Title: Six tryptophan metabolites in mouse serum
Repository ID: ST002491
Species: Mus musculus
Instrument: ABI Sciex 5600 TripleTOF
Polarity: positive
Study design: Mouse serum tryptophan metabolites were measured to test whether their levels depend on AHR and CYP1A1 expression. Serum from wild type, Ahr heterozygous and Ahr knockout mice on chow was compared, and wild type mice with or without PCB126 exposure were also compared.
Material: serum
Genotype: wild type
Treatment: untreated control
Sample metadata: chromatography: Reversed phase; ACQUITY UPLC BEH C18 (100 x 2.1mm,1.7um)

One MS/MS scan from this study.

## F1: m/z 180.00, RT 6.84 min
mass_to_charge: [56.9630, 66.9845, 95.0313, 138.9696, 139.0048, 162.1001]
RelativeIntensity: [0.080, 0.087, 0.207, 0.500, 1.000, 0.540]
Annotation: Reads as inorganic or metal-containing ion. This scan alone may not settle the call. Estimated probability 0.78.
